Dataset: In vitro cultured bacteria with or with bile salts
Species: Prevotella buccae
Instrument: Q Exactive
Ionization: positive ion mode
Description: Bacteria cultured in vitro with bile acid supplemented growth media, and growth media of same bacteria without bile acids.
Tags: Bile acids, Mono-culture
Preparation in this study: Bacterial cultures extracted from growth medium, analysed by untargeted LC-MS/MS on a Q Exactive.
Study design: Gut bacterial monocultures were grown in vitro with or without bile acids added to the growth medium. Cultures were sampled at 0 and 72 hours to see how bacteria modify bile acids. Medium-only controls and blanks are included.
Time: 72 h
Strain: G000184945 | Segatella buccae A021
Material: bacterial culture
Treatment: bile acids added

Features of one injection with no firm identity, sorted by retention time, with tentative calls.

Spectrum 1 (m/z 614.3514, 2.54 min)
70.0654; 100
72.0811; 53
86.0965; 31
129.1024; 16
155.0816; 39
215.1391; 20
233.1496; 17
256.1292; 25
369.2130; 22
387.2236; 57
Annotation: Fragment formulas: 387.2236 C17H31N4O6+, 256.1292 C11H18N3O4+, 155.0816 C7H11N2O2+, 86.0965 C5H12N+, 72.0811 C4H10N+, 70.0654 C4H8N+. Likely formula C27H47N7O9 ([M+H]+, ion C27H48N7O9+).

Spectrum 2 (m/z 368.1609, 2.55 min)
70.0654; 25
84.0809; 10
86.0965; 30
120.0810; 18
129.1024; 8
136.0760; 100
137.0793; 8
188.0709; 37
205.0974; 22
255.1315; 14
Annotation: [M+H]+ of C20H21N3O4; a weak lead is YW dipeptide, NC(Cc1ccc(O)cc1)C(=O)NC(Cc1c[nH]c2ccccc12)C(=O)O or something close to it. Class: Carboxylic acids and derivatives.
Candidates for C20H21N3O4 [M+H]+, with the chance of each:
  YW dipeptide, NC(Cc1ccc(O)cc1)C(=O)NC(Cc1c[nH]c2ccccc12)C(=O)O: 64%
  other: 36%

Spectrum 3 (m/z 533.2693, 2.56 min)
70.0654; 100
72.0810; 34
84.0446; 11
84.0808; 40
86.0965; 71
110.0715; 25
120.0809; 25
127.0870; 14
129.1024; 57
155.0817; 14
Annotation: Ion formula probably C25H37N6O7+. Another ion of the same compound would help confirm this.

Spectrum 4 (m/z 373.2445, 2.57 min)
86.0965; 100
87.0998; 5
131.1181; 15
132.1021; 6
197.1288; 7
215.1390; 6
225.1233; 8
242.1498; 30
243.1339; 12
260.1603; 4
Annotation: [M+H]+ of C17H32N4O5; a weak lead is Gln-Leu-Ile, CCC(C)C(NC(=O)C(CC(C)C)NC(=O)C(N)CCC(N)=O)C(=O)O or something close to it. Class: Carboxylic acids and derivatives.

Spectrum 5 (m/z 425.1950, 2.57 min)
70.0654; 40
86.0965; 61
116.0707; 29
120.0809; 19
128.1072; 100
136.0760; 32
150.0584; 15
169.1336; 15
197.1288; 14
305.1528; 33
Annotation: Likely formula C17H32N2O8S ([M+H]+, ion C17H33N2O8S+).

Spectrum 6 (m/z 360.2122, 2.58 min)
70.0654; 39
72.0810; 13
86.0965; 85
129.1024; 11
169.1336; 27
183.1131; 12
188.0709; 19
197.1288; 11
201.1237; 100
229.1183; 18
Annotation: [M+H]+ of C16H29N3O6; a weak lead is Leu-Asp-Ile, CCC(C)C(NC(=O)C(CC(=O)O)NC(=O)C(N)CC(C)C)C(=O)O or something close to it.

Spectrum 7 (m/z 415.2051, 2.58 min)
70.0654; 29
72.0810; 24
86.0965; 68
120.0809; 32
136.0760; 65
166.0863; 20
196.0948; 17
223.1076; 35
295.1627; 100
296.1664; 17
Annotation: Likely formula C17H32N2O8 ([M+Na]+, ion C17H32N2NaO8+). Another ion of the same compound would help confirm this.

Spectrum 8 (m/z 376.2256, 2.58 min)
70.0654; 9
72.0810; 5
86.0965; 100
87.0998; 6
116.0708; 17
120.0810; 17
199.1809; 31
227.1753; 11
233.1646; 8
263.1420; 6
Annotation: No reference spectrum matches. Tentative formulas, best first: C17H34N3O4S+ (89% of fragment height). Fragments with one fitting formula: 120.0810 C8H10N+, 116.0708 C5H10NO2+, 86.0965 C5H12N+.

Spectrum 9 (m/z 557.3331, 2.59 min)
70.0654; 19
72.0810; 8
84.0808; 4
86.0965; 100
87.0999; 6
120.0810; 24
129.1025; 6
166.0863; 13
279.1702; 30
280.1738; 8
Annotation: Ion formula probably C30H45N4O6+.
Candidates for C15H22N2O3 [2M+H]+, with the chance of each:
  H-Leu-Phe-OH, CC(C)CC(N)C(=O)NC(Cc1ccccc1)C(=O)O: 30%
  H-Phe-Leu-OH, CC(C)CC(NC(=O)C(N)Cc1ccccc1)C(=O)O: 12%
  H-Ile-Phe, CCC(C)C(N)C(=O)NC(Cc1ccccc1)C(=O)O: 8%
  Phenylalanylisoleucine, CCC(C)C(NC(=O)C(N)Cc1ccccc1)C(=O)O: 7%
  other: 43%

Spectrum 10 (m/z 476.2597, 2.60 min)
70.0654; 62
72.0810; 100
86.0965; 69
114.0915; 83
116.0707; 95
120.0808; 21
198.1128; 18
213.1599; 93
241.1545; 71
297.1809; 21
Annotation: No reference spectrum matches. Tentative formulas, best first: C21H38N3O9+ (94% of fragment height). Fragments with one fitting formula: 116.0707 C5H10NO2+, 114.0915 C6H12NO+, 72.0810 C4H10N+.

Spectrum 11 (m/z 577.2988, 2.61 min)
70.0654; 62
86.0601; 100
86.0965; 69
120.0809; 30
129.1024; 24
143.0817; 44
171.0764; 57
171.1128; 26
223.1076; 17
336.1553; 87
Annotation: Assigned ions: 336.1553 C16H22N3O5+, 86.0965 C5H12N+, 86.0601 C4H8NO+, 70.0654 C4H8N+. Ion formula probably C27H41N6O8+.

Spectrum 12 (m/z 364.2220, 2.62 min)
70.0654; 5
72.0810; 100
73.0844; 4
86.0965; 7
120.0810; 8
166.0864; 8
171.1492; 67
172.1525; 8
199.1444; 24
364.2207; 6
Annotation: Assigned ions: 199.1444 C10H19N2O2+, 171.1492 C9H19N2O+, 120.0810 C8H10N+, 72.0810 C4H10N+. [M+H]+ of C19H29N3O4; probably Val-Val-Phe, CC(C)C(N)C(=O)NC(C(=O)NC(Cc1ccccc1)C(=O)O)C(C)C or a near isomer. Class: Polypeptides.
Candidates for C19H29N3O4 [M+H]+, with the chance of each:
  Val-Val-Phe, CC(C)C(N)C(=O)NC(C(=O)NC(Cc1ccccc1)C(=O)O)C(C)C: 75%
  other: 25%

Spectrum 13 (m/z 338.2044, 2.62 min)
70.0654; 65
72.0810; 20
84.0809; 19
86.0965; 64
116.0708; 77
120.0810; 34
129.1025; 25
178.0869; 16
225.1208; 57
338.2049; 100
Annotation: Fragments: 116.0708 C5H10NO2+, 86.0965 C5H12N+, 70.0654 C4H8N+. Likely formula C15H29N3O4 ([M+Na]+, ion C15H29N3NaO4+).

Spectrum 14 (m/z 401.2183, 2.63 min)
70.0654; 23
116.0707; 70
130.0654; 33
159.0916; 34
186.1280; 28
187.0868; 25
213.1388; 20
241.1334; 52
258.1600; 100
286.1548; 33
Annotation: [M+H]+ of C21H28N4O4; probably CC(C)C(NC(=O)C(N)Cc1c[nH]c2ccccc12)C(=O)N1CCCC1C(=O)O or a near isomer. Class: Carboxylic acids and derivatives.
Candidates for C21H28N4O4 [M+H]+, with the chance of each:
  CC(C)C(NC(=O)C(N)Cc1c[nH]c2ccccc12)C(=O)N1CCCC1C(=O)O: 77%
  other: 23%

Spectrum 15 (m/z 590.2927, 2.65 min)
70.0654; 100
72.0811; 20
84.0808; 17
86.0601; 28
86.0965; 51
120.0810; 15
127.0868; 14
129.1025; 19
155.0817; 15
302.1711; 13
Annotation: Ion formula probably C27H40N7O8+.

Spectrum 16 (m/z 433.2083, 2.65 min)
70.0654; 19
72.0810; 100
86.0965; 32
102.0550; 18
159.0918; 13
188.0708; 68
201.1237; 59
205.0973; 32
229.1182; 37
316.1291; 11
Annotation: [M+H]+ of C21H28N4O6; a weak lead is CC(C)C(N)C(=O)NC(CCC(=O)O)C(=O)NC(Cc1c[nH]c2ccccc12)C(=O)O or something close to it. Class: Polypeptides.
Candidates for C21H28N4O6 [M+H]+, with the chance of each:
  CC(C)C(N)C(=O)NC(CCC(=O)O)C(=O)NC(Cc1c[nH]c2ccccc12)C(=O)O: 34%
  CC(C)C(NC(=O)C(N)CCC(=O)O)C(=O)NC(Cc1c[nH]c2ccccc12)C(=O)O: 7%
  other: 59%

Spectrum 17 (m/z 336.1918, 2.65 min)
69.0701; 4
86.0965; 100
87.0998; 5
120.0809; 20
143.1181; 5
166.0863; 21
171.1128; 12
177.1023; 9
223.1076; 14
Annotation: Assigned ions: 166.0863 C9H12NO2+, 86.0965 C5H12N+. [M+H]+ of C17H25N3O4; a weak lead is Ile-Gly-Phe, CCC(C)C(N)C(=O)NCC(=O)NC(Cc1ccccc1)C(=O)O or something close to it. Class: Polypeptides.
Candidates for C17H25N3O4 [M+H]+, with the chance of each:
  Ile-Gly-Phe, CCC(C)C(N)C(=O)NCC(=O)NC(Cc1ccccc1)C(=O)O: 61%
  Leu-Gly-Phe, CC(C)CC(N)C(=O)NCC(=O)NC(Cc1ccccc1)C(=O)O: 15%
  other: 24%

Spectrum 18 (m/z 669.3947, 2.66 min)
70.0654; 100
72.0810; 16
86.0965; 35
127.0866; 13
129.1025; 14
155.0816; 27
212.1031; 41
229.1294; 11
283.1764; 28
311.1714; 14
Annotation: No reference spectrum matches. Formula: undetermined. Fragments with one fitting formula: 155.0816 C7H11N2O2+, 86.0965 C5H12N+, 70.0654 C4H8N+.

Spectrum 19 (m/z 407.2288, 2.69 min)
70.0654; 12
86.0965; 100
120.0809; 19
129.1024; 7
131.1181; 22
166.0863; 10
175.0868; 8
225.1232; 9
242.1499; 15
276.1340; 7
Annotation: Assigned ions: 131.1181 C6H15N2O+, 86.0965 C5H12N+. [M+H]+ of C20H30N4O5; a weak lead is Leu-Gln-Phe, CC(C)CC(N)C(=O)NC(CCC(N)=O)C(=O)NC(Cc1ccccc1)C(=O)O or something close to it. Class: Polypeptides.
Candidates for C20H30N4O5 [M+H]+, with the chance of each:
  Ile-Gln-Phe, CCC(C)C(N)C(=O)NC(CCC(N)=O)C(=O)NC(Cc1ccccc1)C(=O)O: 30%
  Leu-Gln-Phe, CC(C)CC(N)C(=O)NC(CCC(N)=O)C(=O)NC(Cc1ccccc1)C(=O)O: 11%
  other: 59%

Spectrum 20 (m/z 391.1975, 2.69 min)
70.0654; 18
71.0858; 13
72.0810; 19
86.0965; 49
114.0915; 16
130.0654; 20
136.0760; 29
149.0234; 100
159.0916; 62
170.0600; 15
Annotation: Ion formula probably C19H27N4O5+.

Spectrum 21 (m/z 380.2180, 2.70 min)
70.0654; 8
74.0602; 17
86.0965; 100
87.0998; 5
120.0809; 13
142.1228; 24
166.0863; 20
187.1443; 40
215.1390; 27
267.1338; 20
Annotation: [M+H]+ of C19H29N3O5; a weak lead is Ile-Thr-Phe, CCC(C)C(N)C(=O)NC(C(=O)NC(Cc1ccccc1)C(=O)O)C(C)O or something close to it. Class: Polypeptides.
Candidates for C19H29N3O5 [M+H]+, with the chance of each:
  Ile-Thr-Phe, CCC(C)C(N)C(=O)NC(C(=O)NC(Cc1ccccc1)C(=O)O)C(C)O: 57%
  Leu-Thr-Phe, CC(C)CC(N)C(=O)NC(C(=O)NC(Cc1ccccc1)C(=O)O)C(C)O: 8%
  other: 35%

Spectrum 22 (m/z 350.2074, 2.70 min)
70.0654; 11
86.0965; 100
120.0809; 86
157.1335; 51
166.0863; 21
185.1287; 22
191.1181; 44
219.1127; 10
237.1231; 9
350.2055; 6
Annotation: [M+H]+ of C18H27N3O4; a weak lead is Ala-Phe-Ile, CCC(C)C(NC(=O)C(Cc1ccccc1)NC(=O)C(C)N)C(=O)O or something close to it.
Candidates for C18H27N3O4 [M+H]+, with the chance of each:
  Ala-Phe-Leu, CC(C)CC(NC(=O)C(Cc1ccccc1)NC(=O)C(C)N)C(=O)O: 16%
  Ala-Phe-Ile, CCC(C)C(NC(=O)C(Cc1ccccc1)NC(=O)C(C)N)C(=O)O: 12%
  other: 72%

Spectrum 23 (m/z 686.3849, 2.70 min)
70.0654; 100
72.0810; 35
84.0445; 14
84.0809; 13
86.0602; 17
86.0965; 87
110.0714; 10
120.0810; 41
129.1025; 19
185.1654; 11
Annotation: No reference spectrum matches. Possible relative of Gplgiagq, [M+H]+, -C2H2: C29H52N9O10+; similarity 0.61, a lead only. Tentative formulas, best first: C33H56N3O12+ (100% of fragment height). If right, neutral C33H55N3O12, [M+H]+. If C33H56N3O12+: peaks explained: 129.1025 C6H13N2O+, 120.0810 C8H10N+, 86.0965 C5H12N+, 86.0602 C4H8NO+, 72.0810 C4H10N+, 70.0654 C4H8N+.

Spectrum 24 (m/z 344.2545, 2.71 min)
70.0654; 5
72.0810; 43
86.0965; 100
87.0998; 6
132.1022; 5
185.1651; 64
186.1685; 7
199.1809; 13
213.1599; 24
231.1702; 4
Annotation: Fragment formulas: 213.1599 C11H21N2O2+, 199.1809 C11H23N2O+, 185.1651 C10H21N2O+, 132.1022 C6H14NO2+, 86.0965 C5H12N+, 72.0810 C4H10N+. [M+H]+ of C17H33N3O4; a weak lead is Val-Leu-Ile, CCC(C)C(NC(=O)C(CC(C)C)NC(=O)C(N)C(C)C)C(=O)O or something close to it. Class: Polypeptides.
Candidates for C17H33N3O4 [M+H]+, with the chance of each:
  Val-Ile-Ile, CCC(C)C(NC(=O)C(NC(=O)C(N)C(C)C)C(C)CC)C(=O)O: 6%
  Val-Ile-Leu, CCC(C)C(NC(=O)C(N)C(C)C)C(=O)NC(CC(C)C)C(=O)O: 4%
  Val-Leu-Ile, CCC(C)C(NC(=O)C(CC(C)C)NC(=O)C(N)C(C)C)C(=O)O: 3%
  other: 87%

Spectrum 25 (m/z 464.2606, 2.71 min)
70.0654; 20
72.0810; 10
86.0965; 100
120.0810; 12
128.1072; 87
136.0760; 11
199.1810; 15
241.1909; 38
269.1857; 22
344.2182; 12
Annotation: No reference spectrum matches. Tentative formulas, best first: C20H38N3O9+ (93% of fragment height). Fragments with one fitting formula: 128.1072 C7H14NO+, 86.0965 C5H12N+, 70.0654 C4H8N+.

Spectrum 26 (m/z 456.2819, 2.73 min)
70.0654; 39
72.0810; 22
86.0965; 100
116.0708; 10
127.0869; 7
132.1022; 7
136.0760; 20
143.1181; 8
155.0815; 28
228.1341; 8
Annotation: Likely formula C21H37N5O6 ([M+H]+, ion C21H38N5O6+).

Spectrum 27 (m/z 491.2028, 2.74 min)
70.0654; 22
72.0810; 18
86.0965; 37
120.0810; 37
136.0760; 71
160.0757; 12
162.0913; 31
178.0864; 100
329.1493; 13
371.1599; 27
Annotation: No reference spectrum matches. Tentative formulas, best first: C24H31N2O9+ (96% of fragment height); C25H35N2O4S2+ (100% of fragment height). Neutral losses: C6H10O5 to 329.1493. Fragments with one fitting formula: 136.0760 C8H10NO+, 120.0810 C8H10N+, 86.0965 C5H12N+.

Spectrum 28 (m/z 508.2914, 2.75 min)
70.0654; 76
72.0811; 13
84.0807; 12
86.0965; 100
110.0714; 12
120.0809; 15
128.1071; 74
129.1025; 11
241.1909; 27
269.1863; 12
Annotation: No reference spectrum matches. Tentative formulas, best first: C28H38N5O4+ (93% of fragment height). Fragments with one fitting formula: 128.1071 C7H14NO+, 86.0965 C5H12N+, 70.0654 C4H8N+.

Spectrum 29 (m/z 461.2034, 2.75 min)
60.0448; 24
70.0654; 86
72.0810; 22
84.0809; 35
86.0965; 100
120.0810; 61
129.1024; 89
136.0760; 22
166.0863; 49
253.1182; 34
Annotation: Likely formula C22H28N4O7 ([M+H]+, ion C22H29N4O7+).

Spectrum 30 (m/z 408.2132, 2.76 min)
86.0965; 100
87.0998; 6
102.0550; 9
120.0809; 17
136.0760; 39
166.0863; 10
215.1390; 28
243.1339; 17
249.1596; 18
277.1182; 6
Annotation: Likely formula C20H29N3O6 ([M+H]+, ion C20H30N3O6+). Class: Polypeptides.
Candidates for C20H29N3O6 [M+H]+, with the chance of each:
  Glu-Leu-Phe, CC(C)CC(NC(=O)C(N)CCC(=O)O)C(=O)NC(Cc1ccccc1)C(=O)O: 8%
  Glu-Ile-Phe, CCC(C)C(NC(=O)C(N)CCC(=O)O)C(=O)NC(Cc1ccccc1)C(=O)O: 3%
  other: 89%
